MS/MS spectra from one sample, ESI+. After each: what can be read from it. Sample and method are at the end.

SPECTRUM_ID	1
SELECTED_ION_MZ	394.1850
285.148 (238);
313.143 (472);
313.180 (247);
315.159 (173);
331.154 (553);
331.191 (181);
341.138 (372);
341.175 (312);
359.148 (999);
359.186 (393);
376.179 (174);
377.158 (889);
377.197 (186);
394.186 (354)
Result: C20H28NO7+; most likely C20H24O7 as [M+NH4]+. No structure assigned. It comes off at 378 s.

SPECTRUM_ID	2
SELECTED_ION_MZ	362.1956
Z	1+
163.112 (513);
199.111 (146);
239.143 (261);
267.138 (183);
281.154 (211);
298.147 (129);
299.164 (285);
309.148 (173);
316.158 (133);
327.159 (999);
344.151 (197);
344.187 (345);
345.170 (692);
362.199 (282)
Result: Ion formula C20H28NO5+; adduct and structure open. Confidence 1.00. It comes off at 336 s.
Annotated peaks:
362.199: C20H28NO5+ (precursor)
345.170: C20H25O5+ (NH3 lost)
344.187: C20H26NO4+ (H2O lost)
299.164: C19H23O3+ (CH5NO2 lost)
281.154: C19H21O2+ (CH7NO3 lost)
267.138: C18H19O2+ (C2H9NO3 lost)
239.143: C17H19O+
199.111: C14H15O+
163.112: C11H15O+

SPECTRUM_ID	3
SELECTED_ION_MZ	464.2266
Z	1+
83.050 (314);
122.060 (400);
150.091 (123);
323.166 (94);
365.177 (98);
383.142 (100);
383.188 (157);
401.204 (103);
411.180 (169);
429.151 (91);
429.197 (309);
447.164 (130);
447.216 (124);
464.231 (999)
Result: Tentative composition C24H34NO8+. Another ion of the same compound would help confirm this. Confidence 0.74. It comes off at 361 s.
Annotated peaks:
464.231: C24H34NO8+ (precursor)
411.180: C24H27O6+ (2 H2O + NH3 lost)
323.166: C21H23O3+
150.091: C9H12NO+
83.050: C5H7O+

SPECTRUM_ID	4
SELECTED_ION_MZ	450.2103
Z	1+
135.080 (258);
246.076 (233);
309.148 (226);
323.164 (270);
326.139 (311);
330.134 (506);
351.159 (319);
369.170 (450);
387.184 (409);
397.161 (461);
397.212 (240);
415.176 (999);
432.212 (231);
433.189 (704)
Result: Tentative composition C23H32NO8+. Confidence 0.66. It comes off at 357 s.
Annotated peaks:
415.176: C23H27O7+ (H2O + NH3 lost)
369.170: C22H25O5+ (CH7NO3 lost)
351.159: C22H23O4+ (CH9NO4 lost)
330.134: C18H20NO5+
323.164: C21H23O3+

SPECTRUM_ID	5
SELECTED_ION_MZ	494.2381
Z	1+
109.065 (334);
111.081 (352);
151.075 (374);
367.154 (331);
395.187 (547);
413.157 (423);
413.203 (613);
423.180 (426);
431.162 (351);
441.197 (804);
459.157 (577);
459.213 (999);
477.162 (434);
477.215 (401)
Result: C25H36NO9+; most likely C25H32O9 as [M+NH4]+. No structure assigned. Confidence 0.94. It comes off at 342 s.
Annotated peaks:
395.187: C24H27O5+ (CH9NO4 lost)
367.154: C22H23O5+
151.075: C9H11O2+
111.081: C7H11O+
109.065: C7H9O+

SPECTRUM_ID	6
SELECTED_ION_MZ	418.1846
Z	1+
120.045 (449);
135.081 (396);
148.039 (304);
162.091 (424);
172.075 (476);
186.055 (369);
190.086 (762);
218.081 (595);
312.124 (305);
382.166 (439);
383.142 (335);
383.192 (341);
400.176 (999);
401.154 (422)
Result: Mass differences fit H2O to 400.176. Fragments with one fitting formula: 162.091 C10H12NO+. Formula: undetermined. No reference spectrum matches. It comes off at 386 s.

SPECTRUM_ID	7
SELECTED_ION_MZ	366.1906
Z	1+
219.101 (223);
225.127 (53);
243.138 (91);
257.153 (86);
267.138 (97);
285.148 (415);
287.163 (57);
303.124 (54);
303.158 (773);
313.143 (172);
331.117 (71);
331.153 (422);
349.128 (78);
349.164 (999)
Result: C19H28NO6+; most likely C19H24O6 as [M+NH4]+. No structure assigned. It comes off at 340 s.

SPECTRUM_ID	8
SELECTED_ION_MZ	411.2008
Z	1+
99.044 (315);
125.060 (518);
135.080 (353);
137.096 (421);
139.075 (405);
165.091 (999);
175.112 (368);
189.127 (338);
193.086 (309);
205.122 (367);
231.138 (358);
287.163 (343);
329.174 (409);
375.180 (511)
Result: C21H31O8+; most likely C21H30O8 as [M+H]+. No structure assigned. Confidence 0.81. It comes off at 343 s.
Annotated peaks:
375.180: C21H27O6+ (2 H2O lost)
231.138: C15H19O2+
205.122: C13H17O2+
193.086: C11H13O3+
189.127: C13H17O+
175.112: C12H15O+
165.091: C10H13O2+
139.075: C8H11O2+
137.096: C9H13O+
125.060: C7H9O2+
99.044: C5H7O2+

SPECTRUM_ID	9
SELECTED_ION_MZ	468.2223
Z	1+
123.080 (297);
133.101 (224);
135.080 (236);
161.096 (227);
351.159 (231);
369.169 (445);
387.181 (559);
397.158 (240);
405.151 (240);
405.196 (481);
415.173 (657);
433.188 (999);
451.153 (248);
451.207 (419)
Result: C23H34NO9+; most likely C23H30O9 as [M+NH4]+. No structure assigned. A better scan would help confirm this. Confidence 0.89. It comes off at 362 s.
Annotated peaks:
387.181: C22H27O6+ (CH7NO3 lost)
351.159: C22H23O4+
161.096: C11H13O+
133.101: C10H13+
123.080: C8H11O+

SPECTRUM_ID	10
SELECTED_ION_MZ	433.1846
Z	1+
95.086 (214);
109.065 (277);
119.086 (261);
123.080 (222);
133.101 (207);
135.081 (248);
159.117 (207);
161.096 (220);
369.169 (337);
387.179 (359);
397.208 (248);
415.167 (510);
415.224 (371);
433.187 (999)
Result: C23H29O8+; most likely C23H28O8 as [M+H]+. No structure assigned. Confidence 0.74. It comes off at 373 s.
Annotated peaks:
433.187: C23H29O8+ (precursor)
369.169: C22H25O5+ (CH2O2 + H2O lost)
161.096: C11H13O+
159.117: C12H15+
133.101: C10H13+
123.080: C8H11O+
119.086: C9H11+
109.065: C7H9O+
95.086: C7H11+

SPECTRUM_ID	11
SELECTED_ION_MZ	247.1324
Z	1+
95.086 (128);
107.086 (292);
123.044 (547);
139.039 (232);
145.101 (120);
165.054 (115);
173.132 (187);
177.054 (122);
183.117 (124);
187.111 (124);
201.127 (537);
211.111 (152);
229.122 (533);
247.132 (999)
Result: Mass differences fit H2O to 229.122, 2 H2O to 211.111, CH2O2 to 201.127, C2H2O3 to 173.132. Fragments with one fitting formula: 173.132 C13H17+, 145.101 C11H13+, 139.039 C7H7O3+, 123.044 C7H7O2+, 107.086 C8H11+, 95.086 C7H11+. Formula: undetermined. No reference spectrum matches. It comes off at 359 s.

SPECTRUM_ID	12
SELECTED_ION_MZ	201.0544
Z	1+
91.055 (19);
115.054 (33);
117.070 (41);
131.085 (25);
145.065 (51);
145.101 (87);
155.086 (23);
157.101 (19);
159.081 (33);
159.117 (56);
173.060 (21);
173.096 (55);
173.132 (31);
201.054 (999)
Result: Tentative composition C12H9O3+. The call may need more than this one scan. It comes off at 339 s.

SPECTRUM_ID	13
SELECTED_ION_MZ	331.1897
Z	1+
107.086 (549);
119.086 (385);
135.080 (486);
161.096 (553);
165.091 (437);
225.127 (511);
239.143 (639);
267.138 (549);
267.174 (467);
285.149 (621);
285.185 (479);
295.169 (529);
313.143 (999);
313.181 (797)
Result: Mass differences fit H2O to 313.181, 2 H2O to 295.169, CH2O2 to 285.185, C2H6O to 285.149. Fragments with one fitting formula: 161.096 C11H13O+, 119.086 C9H11+, 107.086 C8H11+. Formula: undetermined. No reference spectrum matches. It comes off at 346 s.

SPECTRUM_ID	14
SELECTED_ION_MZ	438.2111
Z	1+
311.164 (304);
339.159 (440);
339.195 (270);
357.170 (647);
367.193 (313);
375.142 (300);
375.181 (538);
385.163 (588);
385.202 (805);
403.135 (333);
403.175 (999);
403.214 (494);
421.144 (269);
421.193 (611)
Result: C22H32NO8+; most likely C22H28O8 as [M+NH4]+. No structure assigned. A better scan would help confirm this. Confidence 0.91. It comes off at 354 s.
Annotated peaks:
375.181: C21H27O6+ (CH5NO2 lost)
357.170: C21H25O5+ (CH7NO3 lost)
339.159: C21H23O4+ (CH9NO4 lost)
311.164: C20H23O3+

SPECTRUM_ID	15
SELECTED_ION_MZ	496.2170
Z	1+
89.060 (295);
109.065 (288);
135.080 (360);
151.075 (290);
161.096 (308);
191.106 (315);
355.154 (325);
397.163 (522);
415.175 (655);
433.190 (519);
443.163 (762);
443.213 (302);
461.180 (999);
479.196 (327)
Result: C24H34NO10+; most likely C24H30O10 as [M+NH4]+. No structure assigned. Confidence 0.77. It comes off at 329 s.
Annotated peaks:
355.154: C21H23O5+
191.106: C12H15O2+
161.096: C11H13O+
151.075: C9H11O2+
109.065: C7H9O+
89.060: C4H9O2+

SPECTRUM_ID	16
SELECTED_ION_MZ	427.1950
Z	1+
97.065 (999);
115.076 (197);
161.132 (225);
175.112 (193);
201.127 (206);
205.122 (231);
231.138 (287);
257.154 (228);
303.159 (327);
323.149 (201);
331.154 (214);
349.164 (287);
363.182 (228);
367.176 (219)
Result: C21H31O9+; most likely C21H30O9 as [M+H]+. No structure assigned. Confidence 0.82. It comes off at 362 s.
Annotated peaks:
367.176: C19H27O7+ (C2H4O2 lost)
363.182: C20H27O6+ (CH2O2 + H2O lost)
349.164: C19H25O6+ (C2H6O3 lost)
331.154: C19H23O5+ (C2H8O4 lost)
323.149: C17H23O6+
303.159: C18H23O4+
257.154: C17H21O2+
231.138: C15H19O2+
205.122: C13H17O2+
201.127: C14H17O+
175.112: C12H15O+
161.132: C12H17+
115.076: C6H11O2+
97.065: C6H9O+

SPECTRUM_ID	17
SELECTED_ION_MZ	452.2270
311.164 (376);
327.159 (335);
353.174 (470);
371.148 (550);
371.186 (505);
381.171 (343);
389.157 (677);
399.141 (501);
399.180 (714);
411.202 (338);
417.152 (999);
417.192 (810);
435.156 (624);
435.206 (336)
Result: Ion formula C23H34NO8+; adduct and structure open. Confidence 0.99. It comes off at 343 s.
Annotated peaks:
417.192: C23H29O7+ (H2O + NH3 lost)
411.202: C21H31O8+ (C2H3N lost)
399.180: C23H27O6+ (2 H2O + NH3 lost)
381.171: C23H25O5+ (H9NO3 lost)
371.186: C22H27O5+ (CH7NO3 lost)
327.159: C20H23O4+
311.164: C20H23O3+

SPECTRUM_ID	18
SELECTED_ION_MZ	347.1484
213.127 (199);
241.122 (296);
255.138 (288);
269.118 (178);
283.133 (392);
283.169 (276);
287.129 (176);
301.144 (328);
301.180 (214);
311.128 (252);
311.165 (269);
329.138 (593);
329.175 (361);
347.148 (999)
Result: C19H23O6+; most likely C19H22O6 as [M+H]+. No structure assigned. Confidence 0.76. It comes off at 337 s.
Structure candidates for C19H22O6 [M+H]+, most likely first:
Gibberellic acid, C=C1CC23CC1(O)CCC2C12C=CC(O)C(C)(C(=O)O1)C2C3C(=O)O, p=8%
Ponalactone A, CC(C)C1OC(=O)C=C2C1=CC1OC(=O)C3(C)C(O)C4OC4C2(C)C13, p=6%
something else, p=86%
Annotated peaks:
347.148: C19H23O6+ (precursor)
329.138: C19H21O5+ (H2O lost)
311.128: C19H19O4+ (2 H2O lost)
301.144: C18H21O4+ (CH2O2 lost)
287.129: C17H19O4+ (C2H4O2 lost)
283.133: C18H19O3+ (CH2O2 + H2O lost)
269.118: C17H17O3+ (C2H6O3 lost)
255.138: C17H19O2+ (C2H4O4 lost)
241.122: C16H17O2+
213.127: C15H17O+

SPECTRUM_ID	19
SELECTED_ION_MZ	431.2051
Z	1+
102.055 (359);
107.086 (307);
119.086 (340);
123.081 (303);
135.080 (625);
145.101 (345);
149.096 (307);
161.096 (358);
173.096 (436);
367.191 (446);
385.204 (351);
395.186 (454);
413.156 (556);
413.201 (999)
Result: C24H31O7+; most likely C24H30O7 as [M+H]+. No structure assigned. Confidence 0.84. It comes off at 380 s.
Annotated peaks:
395.186: C24H27O5+ (2 H2O lost)
367.191: C23H27O4+ (CH2O2 + H2O lost)
173.096: C12H13O+
161.096: C11H13O+
149.096: C10H13O+
145.101: C11H13+
123.081: C8H11O+
119.086: C9H11+
107.086: C8H11+

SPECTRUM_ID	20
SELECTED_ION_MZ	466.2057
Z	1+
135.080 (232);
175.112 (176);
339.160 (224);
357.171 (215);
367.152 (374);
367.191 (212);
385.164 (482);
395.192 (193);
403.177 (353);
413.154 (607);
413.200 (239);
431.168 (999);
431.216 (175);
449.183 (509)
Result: C23H32NO9+; most likely C23H28O9 as [M+NH4]+. No structure assigned. Confidence 0.92. It comes off at 330 s.
Annotated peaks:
449.183: C23H29O9+ (NH3 lost)
403.177: C22H27O7+ (CH5NO2 lost)
357.171: C21H25O5+
339.160: C21H23O4+
175.112: C12H15O+

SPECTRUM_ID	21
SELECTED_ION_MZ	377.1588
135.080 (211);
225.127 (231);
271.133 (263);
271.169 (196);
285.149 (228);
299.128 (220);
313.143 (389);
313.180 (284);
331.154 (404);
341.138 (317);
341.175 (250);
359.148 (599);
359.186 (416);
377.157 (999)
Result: Mass differences fit 2 H2O to 341.138, CH2O2 to 331.154, CH2O2 + H2O to 313.143. Formula: undetermined. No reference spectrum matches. It comes off at 361 s.

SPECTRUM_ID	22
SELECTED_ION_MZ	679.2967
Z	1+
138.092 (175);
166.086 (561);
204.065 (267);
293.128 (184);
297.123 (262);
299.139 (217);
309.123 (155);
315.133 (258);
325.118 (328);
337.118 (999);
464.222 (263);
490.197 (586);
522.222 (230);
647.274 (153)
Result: Tentatively Hv-NCC-1, COC(=O)C1C(=O)c2c([nH]c(Cc3[nH]c(C=O)c(C)c3CCO)c2C)C1c1[nH]c(CC2NC(=O)C(C(O)CO)=C2C)c(C)c1CCC(=O)O (C35H42N4O10, [M+H]+). Likely class: Tetrapyrroles and derivatives. Confidence 0.55. It comes off at 336 s.
Structure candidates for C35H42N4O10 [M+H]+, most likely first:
Hv-NCC-1, COC(=O)C1C(=O)c2c([nH]c(Cc3[nH]c(C=O)c(C)c3CCO)c2C)C1c1[nH]c(CC2NC(=O)C(C(O)CO)=C2C)c(C)c1CCC(=O)O, p=55%
something else, p=45%
Annotated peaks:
647.274: C34H39N4O9+ (CH4O lost)
522.222: C25H34N2O10+•
490.197: C27H28N3O6+
337.118: C19H17N2O4+
325.118: C18H17N2O4+
315.133: C14H21NO7+•
299.139: C17H19N2O3+
297.123: C17H17N2O3+
204.065: C11H10NO3+
166.086: C9H12NO2+
138.092: C8H12NO+

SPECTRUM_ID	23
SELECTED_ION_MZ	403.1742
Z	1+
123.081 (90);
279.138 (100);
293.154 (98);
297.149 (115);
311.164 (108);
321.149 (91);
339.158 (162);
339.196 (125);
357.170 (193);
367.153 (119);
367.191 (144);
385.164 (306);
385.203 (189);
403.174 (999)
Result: C22H27O7+; most likely C22H26O7 as [M+H]+. No structure assigned. A better scan would help confirm this. Confidence 0.78. It comes off at 361 s.
Annotated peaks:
403.174: C22H27O7+ (precursor)
357.170: C21H25O5+ (CH2O2 lost)
321.149: C21H21O3+ (CH6O4 lost)
311.164: C20H23O3+ (C2H4O4 lost)
297.149: C19H21O3+
293.154: C20H21O2+
279.138: C19H19O2+
123.081: C8H11O+

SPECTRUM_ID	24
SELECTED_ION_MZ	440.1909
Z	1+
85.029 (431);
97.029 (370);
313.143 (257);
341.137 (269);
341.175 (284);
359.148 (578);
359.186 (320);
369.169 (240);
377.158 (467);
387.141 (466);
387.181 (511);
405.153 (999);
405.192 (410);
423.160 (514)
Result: C21H30NO9+; most likely C21H26O9 as [M+NH4]+. No structure assigned. It comes off at 338 s.

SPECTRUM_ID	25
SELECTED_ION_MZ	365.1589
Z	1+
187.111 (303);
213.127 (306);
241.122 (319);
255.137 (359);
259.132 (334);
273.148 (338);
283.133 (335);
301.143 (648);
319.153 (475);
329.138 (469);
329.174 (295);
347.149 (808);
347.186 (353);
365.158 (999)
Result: Mass differences fit H2O to 347.149, 2 H2O to 329.138, CH2O2 + H2O to 301.143. Formula: undetermined. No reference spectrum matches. It comes off at 333 s.

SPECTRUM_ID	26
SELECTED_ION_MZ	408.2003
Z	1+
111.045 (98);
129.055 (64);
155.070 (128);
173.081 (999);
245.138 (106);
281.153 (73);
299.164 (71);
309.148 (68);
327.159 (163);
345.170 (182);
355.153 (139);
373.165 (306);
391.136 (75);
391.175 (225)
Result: C21H30NO7+; most likely C21H26O7 as [M+NH4]+. No structure assigned. Confidence 0.77. It comes off at 379 s.
Annotated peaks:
391.175: C21H27O7+ (NH3 lost)
373.165: C21H25O6+ (H2O + NH3 lost)
345.170: C20H25O5+ (CH5NO2 lost)
327.159: C20H23O4+ (CH7NO3 lost)
299.164: C19H23O3+
281.153: C19H21O2+
173.081: C8H13O4+
155.070: C8H11O3+
129.055: C6H9O3+
111.045: C6H7O2+

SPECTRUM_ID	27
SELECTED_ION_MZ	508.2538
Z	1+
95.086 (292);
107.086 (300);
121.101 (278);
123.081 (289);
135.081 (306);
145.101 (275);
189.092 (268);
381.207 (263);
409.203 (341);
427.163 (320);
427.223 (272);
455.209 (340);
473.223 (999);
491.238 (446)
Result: C26H38NO9+; most likely C26H34O9 as [M+NH4]+. No structure assigned. Confidence 0.93. It comes off at 383 s.
Annotated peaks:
455.209: C26H31O7+ (2 H2O + NH3 lost)
409.203: C25H29O5+ (CH9NO4 lost)
381.207: C24H29O4+
189.092: C12H13O2+
145.101: C11H13+
123.081: C8H11O+
121.101: C9H13+
107.086: C8H11+
95.086: C7H11+

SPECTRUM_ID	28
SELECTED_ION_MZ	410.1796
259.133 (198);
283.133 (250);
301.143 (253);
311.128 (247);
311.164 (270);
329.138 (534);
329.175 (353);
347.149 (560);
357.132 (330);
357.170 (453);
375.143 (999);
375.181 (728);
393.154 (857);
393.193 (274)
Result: C20H28NO8+; most likely C20H24O8 as [M+NH4]+. No structure assigned. It comes off at 343 s.

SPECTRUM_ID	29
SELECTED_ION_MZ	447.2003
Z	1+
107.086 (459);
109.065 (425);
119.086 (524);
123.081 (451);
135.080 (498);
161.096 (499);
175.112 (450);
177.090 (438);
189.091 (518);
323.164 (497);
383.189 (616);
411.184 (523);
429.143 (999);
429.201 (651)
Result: Tentative composition C24H31O8+. Confidence 0.83. It comes off at 330 s.
Annotated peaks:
323.164: C21H23O3+
189.091: C12H13O2+
175.112: C12H15O+
161.096: C11H13O+
123.081: C8H11O+
119.086: C9H11+
109.065: C7H9O+
107.086: C8H11+

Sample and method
Source given for the study: environmental samples
MS platform: Q Exactive
Preparation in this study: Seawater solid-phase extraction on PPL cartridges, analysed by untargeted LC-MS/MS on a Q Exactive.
Extract: PPL solid-phase extraction
Material: coastal sea water DOM
Dataset: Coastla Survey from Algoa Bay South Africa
